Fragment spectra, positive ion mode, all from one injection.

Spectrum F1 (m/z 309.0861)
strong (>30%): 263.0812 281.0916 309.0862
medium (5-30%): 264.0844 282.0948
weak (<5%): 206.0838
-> [M+H]+ of C17H12N2O4, probably Flazin, O=C(O)c1cc2c([nH]c3ccccc32)c(-c2ccc(CO)o2)n1. Confidence 0.75. Elutes at 194 s.
Chance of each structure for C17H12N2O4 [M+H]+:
- 0.75 Flazin, O=C(O)c1cc2c([nH]c3ccccc32)c(-c2ccc(CO)o2)n1
- 0.25 something else
Peak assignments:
- 309.0862 C17H13N2O4+ precursor
- 281.0916 C16H13N2O3+ (loss of CO)
- 263.0812 C16H11N2O2+ (loss of CH2O2)

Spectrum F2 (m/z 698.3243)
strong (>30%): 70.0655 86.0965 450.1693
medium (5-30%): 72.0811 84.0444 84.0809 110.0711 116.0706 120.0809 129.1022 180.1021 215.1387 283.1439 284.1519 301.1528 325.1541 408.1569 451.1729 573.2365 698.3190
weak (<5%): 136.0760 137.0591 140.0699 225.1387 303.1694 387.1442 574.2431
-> C35H48N5O8S+; most likely C35H47N5O8S as [M+H]+. No structure assigned. This scan alone may not settle the call. Confidence 0.76. Elutes at 192 s.
Peak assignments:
- 698.3190 C35H48N5O8S+ precursor
- 574.2431 C33H36NO8+
- 573.2365 C28H37N4O7S+
- 450.1693 C21H28N3O6S+
- 303.1694 C17H23N2O3+
- 215.1387 C10H19N2O3+
- 180.1021 C10H14NO2+
- 140.0699 C7H10NO2+
- 137.0591 C8H9O2+
- 136.0760 C8H10NO+
- 129.1022 C6H13N2O+
- 120.0809 C8H10N+
- 116.0706 C5H10NO2+
- 110.0711 C5H8N3+
- 86.0965 C5H12N+
- 84.0809 C5H10N+
- 84.0444 C4H6NO+
- 72.0811 C4H10N+
- 70.0655 C4H8N+

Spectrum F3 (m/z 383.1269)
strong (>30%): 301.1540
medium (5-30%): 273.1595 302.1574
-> Ranked ion formulas (unconfirmed): C17H23N2O6S+ (76% of fragment height). Elutes at 191 s.

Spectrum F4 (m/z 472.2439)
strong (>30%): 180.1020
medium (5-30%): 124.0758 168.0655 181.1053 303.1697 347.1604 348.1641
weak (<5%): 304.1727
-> Ranked ion formulas (unconfirmed): C25H34N3O6+ (91% of fragment height). Elutes at 192 s.

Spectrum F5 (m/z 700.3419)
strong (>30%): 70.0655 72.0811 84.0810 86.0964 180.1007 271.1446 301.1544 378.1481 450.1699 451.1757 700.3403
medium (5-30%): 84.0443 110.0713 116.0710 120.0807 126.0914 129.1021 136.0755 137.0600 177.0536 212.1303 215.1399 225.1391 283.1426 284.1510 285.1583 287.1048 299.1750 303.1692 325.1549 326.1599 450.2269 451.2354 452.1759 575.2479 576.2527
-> By mass alone: 120.0807 C8H10N+, 116.0710 C5H10NO2+, 86.0964 C5H12N+, 84.0810 C5H10N+, 84.0443 C4H6NO+, 72.0811 C4H10N+, 70.0655 C4H8N+. Elutes at 190 s.

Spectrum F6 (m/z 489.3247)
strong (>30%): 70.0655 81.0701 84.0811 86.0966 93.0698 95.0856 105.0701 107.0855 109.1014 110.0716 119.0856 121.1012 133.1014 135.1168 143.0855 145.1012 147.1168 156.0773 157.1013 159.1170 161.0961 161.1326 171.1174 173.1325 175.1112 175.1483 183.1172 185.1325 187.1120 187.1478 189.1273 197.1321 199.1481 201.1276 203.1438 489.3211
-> By mass alone: 173.1325 C13H17+, 171.1174 C13H15+, 161.1326 C12H17+, 159.1170 C12H15+, 157.1013 C12H13+, 147.1168 C11H15+, 145.1012 C11H13+, 143.0855 C11H11+, 135.1168 C10H15+, 119.0856 C9H11+, 109.1014 C8H13+, 107.0855 C8H11+, 105.0701 C8H9+, 95.0856 C7H11+, 93.0698 C7H9+, 86.0966 C5H12N+, 84.0811 C5H10N+, 81.0701 C6H9+, 70.0655 C4H8N+. Elutes at 189 s.

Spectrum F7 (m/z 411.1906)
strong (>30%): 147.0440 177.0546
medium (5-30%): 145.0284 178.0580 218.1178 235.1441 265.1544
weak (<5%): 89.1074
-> [M+H]+ of C23H26N2O5, probably COc1cc(C=CC(=O)NCCCCNC(=O)C=Cc2ccc(O)cc2)ccc1O. Class: Cinnamic acids and derivatives. Confidence 0.72. Elutes at 188 s.
Chance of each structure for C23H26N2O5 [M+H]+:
- 0.72 COc1cc(C=CC(=O)NCCCCNC(=O)C=Cc2ccc(O)cc2)ccc1O
- 0.04 Coumaroyl feruloylputrescine, COc1cc(C=CC(=O)N(CCCCN)C(=O)C=Cc2ccc(O)cc2)ccc1O
- 0.24 something else
Peak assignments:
- 265.1544 C14H21N2O3+
- 235.1441 C13H19N2O2+ (*NCCCCNC(=O)C=Cc1ccc(O)cc1)
- 218.1178 C13H16NO2+ (*CCCCNC(=O)C=Cc1ccc(O)cc1)
- 177.0546 C10H9O3+ feruloyl acylium
- 147.0440 C9H7O2+ coumaroyl acylium
- 145.0284 C9H5O2+
- 89.1074 C4H13N2+

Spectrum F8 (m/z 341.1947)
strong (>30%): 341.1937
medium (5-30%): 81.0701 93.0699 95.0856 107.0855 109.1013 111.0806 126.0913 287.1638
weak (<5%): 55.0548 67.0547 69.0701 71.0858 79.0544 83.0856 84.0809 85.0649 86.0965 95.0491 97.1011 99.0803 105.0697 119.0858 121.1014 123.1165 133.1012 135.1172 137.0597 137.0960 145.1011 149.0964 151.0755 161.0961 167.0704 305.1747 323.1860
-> Mass differences fit H2O to 323.1860, 2 H2O to 305.1747, 3 H2O to 287.1638. By mass alone: 149.0964 C10H13O+, 145.1011 C11H13+, 135.1172 C10H15+, 123.1165 C9H15+, 119.0858 C9H11+, 109.1013 C8H13+, 107.0855 C8H11+, 105.0697 C8H9+, 97.1011 C7H13+, 95.0856 C7H11+, 93.0699 C7H9+, 86.0965 C5H12N+, 84.0809 C5H10N+, 83.0856 C6H11+, 81.0701 C6H9+, 79.0544 C6H7+, 71.0858 C5H11+, 69.0701 C5H9+, 67.0547 C5H7+, 55.0548 C4H7+. Elutes at 190 s.

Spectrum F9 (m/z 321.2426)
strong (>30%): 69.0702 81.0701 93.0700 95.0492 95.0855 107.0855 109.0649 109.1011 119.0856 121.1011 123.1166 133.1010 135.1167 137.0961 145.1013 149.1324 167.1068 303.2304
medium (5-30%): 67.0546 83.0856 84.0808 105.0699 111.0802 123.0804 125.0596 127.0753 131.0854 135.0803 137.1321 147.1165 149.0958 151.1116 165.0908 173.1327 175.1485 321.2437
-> By mass alone: 173.1327 C13H17+, 149.1324 C11H17+, 147.1165 C11H15+, 145.1013 C11H13+, 137.1321 C10H17+, 135.1167 C10H15+, 131.0854 C10H11+, 123.1166 C9H15+, 119.0856 C9H11+, 109.1011 C8H13+, 107.0855 C8H11+, 105.0699 C8H9+, 95.0855 C7H11+, 93.0700 C7H9+, 84.0808 C5H10N+, 83.0856 C6H11+, 81.0701 C6H9+, 69.0702 C5H9+, 67.0546 C5H7+. Elutes at 197 s.

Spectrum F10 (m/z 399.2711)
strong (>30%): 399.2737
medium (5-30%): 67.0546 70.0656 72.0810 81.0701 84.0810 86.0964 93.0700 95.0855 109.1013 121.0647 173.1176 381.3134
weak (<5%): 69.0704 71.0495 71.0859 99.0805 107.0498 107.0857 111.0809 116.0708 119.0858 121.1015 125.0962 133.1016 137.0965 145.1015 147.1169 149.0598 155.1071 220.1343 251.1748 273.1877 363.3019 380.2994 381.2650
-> By mass alone: 173.1176 C9H17O3+, 155.1071 C9H15O2+, 147.1169 C11H15+, 145.1015 C11H13+, 137.0965 C9H13O+, 119.0858 C9H11+, 116.0708 C5H10NO2+, 111.0809 C7H11O+, 109.1013 C8H13+, 107.0857 C8H11+, 107.0498 C7H7O+, 95.0855 C7H11+, 93.0700 C7H9+, 86.0964 C5H12N+, 84.0810 C5H10N+, 81.0701 C6H9+, 72.0810 C4H10N+, 71.0859 C5H11+, 71.0495 C4H7O+, 70.0656 C4H8N+, 69.0704 C5H9+, 67.0546 C5H7+. Elutes at 193 s.

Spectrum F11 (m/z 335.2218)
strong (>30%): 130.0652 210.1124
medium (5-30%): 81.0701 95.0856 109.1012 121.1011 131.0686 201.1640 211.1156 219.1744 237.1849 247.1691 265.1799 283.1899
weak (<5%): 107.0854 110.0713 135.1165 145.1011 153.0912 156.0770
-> Tentative composition C20H31O4+. Much of the strong signal is not assigned to this ion. Elutes at 190 s.

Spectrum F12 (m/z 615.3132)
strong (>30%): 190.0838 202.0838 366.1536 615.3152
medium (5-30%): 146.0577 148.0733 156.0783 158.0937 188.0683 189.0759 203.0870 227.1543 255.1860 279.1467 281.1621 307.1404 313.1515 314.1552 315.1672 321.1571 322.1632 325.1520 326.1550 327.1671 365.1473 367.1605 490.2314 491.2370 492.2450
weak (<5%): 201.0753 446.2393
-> [M+Na]+ of C33H44N4O6; best candidate, uncertain: Urobilinogen, CCC1=C(C)C(Cc2[nH]c(Cc3[nH]c(CC4NC(=O)C(C)=C4CC)c(C)c3CCC(=O)O)c(CCC(=O)O)c2C)NC1=O. Class: Tetrapyrroles and derivatives. Confidence 0.64. Elutes at 194 s.
Chance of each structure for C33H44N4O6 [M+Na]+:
- 0.64 Urobilinogen, CCC1=C(C)C(Cc2[nH]c(Cc3[nH]c(CC4NC(=O)C(C)=C4CC)c(C)c3CCC(=O)O)c(CCC(=O)O)c2C)NC1=O
- 0.04 CCC1=C(C)C(Cc2[nH]c(Cc3[nH]c(CC4NC(=O)C(CC)=C4C)c(C)c3CCC(=O)O)c(CCC(=O)O)c2C)NC1=O
- 0.32 something else
Peak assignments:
- 615.3152 C33H44N4NaO6+ precursor
- 492.2450 C26H35N3NaO5+
- 491.2370 C26H34N3NaO5+•
- 255.1860 C17H23N2+
- 227.1543 C15H19N2+
- 202.0838 C10H13NNaO2+
- 190.0838 C9H13NNaO2+
- 188.0683 C9H11NNaO2+
- 158.0937 C9H13NNa+
- 156.0783 C9H11NNa+
- 148.0733 C7H11NNaO+
- 146.0577 C7H9NNaO+

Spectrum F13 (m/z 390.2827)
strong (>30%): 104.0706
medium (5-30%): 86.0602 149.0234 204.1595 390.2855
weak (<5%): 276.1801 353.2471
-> Tentative composition C20H40NO6+. The call may need more than this one scan. Confidence 0.52. Elutes at 193 s.
Peak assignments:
- 390.2855 C20H40NO6+ precursor
- 276.1801 C13H26NO5+
- 204.1595 C10H22NO3+
- 149.0234 C8H5O3+

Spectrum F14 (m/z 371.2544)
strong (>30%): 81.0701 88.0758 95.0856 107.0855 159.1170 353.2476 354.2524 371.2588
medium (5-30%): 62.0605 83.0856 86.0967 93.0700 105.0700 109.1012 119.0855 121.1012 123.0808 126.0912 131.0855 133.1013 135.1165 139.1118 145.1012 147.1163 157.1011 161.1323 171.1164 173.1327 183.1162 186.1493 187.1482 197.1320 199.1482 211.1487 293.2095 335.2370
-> By mass alone: 173.1327 C13H17+, 171.1164 C13H15+, 161.1323 C12H17+, 159.1170 C12H15+, 157.1011 C12H13+, 147.1163 C11H15+, 145.1012 C11H13+, 135.1165 C10H15+, 131.0855 C10H11+, 123.0808 C8H11O+, 119.0855 C9H11+, 109.1012 C8H13+, 107.0855 C8H11+, 105.0700 C8H9+, 95.0856 C7H11+, 93.0700 C7H9+, 88.0758 C4H10NO+, 86.0967 C5H12N+, 83.0856 C6H11+, 81.0701 C6H9+, 62.0605 C2H8NO+. Elutes at 191 s.

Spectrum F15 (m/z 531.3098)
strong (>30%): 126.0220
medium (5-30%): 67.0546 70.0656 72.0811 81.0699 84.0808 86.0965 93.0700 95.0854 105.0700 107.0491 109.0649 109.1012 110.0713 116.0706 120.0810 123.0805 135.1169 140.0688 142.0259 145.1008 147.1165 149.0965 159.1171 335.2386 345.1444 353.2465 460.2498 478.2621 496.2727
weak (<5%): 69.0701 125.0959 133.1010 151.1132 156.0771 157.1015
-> C26H47N2O7S+; most likely C26H43NO7S as [M+NH4]+. No structure assigned. Class: Steroids and steroid derivatives. This scan alone may not settle the call. Confidence 0.88. Elutes at 198 s.
Chance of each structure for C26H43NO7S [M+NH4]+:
- 0.11 CC(CCC(=O)NCCS(=O)(=O)O)C1CCC2C3C(=O)C(O)C4CC(O)CCC4(C)C3CCC12C (in silico)
- 0.11 7-oxo-taurodeoxycholate, CC(CCC(=O)NCCS(=O)(=O)O)C1CCC2C3C(=O)CC4CC(O)CCC4(C)C3CC(O)C12C
- 0.78 something else
Peak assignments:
- 496.2727 C26H42NO6S+ (loss of H2O + NH3)
- 478.2621 C26H40NO5S+ (loss of 2 H2O + NH3)
- 460.2498 C26H38NO4S+ (loss of H9NO3)
- 159.1171 C12H15+
- 157.1015 C12H13+
- 149.0965 C10H13O+
- 147.1165 C11H15+
- 145.1008 C11H13+
- 135.1169 C10H15+
- 126.0220 C2H8NO3S+
- 125.0959 C8H13O+
- 123.0805 C8H11O+
- 120.0810 C8H10N+
- 116.0706 C5H10NO2+
- 109.1012 C8H13+
- 109.0649 C7H9O+
- 107.0491 C7H7O+
- 105.0700 C8H9+
- 95.0854 C7H11+
- 93.0700 C7H9+
- 86.0965 C5H12N+
- 84.0808 C5H10N+
- 81.0699 C6H9+
- 72.0811 C4H10N+
- 70.0656 C4H8N+
- 69.0701 C5H9+
- 67.0546 C5H7+

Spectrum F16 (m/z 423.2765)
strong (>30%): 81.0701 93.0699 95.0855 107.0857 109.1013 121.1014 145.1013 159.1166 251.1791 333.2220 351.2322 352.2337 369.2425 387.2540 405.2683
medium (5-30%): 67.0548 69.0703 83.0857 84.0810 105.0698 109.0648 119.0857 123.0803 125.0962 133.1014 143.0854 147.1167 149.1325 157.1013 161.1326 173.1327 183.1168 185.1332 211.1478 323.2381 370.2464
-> Ranked ion formulas (unconfirmed): C25H35N4O2+ (87% of fragment height). Mass differences fit 2 H2O to 387.2540. By mass alone: 173.1327 C13H17+, 161.1326 C12H17+, 159.1166 C12H15+, 157.1013 C12H13+, 149.1325 C11H17+, 147.1167 C11H15+, 145.1013 C11H13+, 143.0854 C11H11+, 119.0857 C9H11+, 109.1013 C8H13+, 107.0857 C8H11+, 105.0698 C8H9+, 95.0855 C7H11+, 93.0699 C7H9+, 84.0810 C5H10N+, 83.0857 C6H11+, 81.0701 C6H9+, 69.0703 C5H9+, 67.0548 C5H7+. Elutes at 198 s.

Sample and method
Sample origin: Mus musculus
Acquired on: Q Exactive
Study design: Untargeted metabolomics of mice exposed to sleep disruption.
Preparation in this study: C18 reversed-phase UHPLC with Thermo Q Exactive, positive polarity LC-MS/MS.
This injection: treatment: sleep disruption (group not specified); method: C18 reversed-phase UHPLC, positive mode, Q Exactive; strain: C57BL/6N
Dataset: ONR MouseStudy
Keywords: Sleep disruption
